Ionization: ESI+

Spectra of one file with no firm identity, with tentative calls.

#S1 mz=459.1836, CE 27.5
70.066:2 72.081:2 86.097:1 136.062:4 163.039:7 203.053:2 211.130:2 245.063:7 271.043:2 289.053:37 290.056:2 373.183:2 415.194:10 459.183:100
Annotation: Precursor loses CO2 to 415.194. Low-mass fragments fit 136.062 C5H6N5+. Candidate ion formulas, none certain: C17H27N6O9+, score 0.15. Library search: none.

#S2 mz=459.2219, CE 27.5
69.034:14[C4H5O+] 85.029:23[C4H5O2+] 95.086:16[C7H11+] 101.059:19 109.101:56[C8H13+] 119.086:24[C9H11+] 127.039:16[C6H7O3+] 133.101:17[C10H13+] 135.117:36[C10H15+] 137.096:17[C9H13O+] 151.039:100[C8H7O3+] 175.148:26[C13H19+] 193.159:37[C13H21O+] 211.169:31[C13H23O2+]
Annotation: [M+H]+ of C22H34O10; a weak lead is CC1=CC(=O)CC(C)(C)C1CCC(C)OC1OC(COC(=O)CC(=O)O)C(O)C(O)C1O or something close to it. Likely class: Fatty Acyls. (p = 0.51).
Possible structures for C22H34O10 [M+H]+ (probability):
CC1=CC(=O)CC(C)(C)C1CCC(C)OC1OC(COC(=O)CC(=O)O)C(O)C(O)C1O 0.38
not listed 0.62

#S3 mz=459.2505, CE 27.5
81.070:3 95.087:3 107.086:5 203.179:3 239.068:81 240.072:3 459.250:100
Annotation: Candidate ion formulas, none certain: C23H40O7P+, score 0.69; C28H36NaO4+, score 0.08. If right, neutral C23H39O7P, [M+H]+. If C23H40O7P+: assigned ions: 239.068 C8H16O6P+, 107.086 C8H11+, 95.087 C7H11+, 81.070 C6H9+. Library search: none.
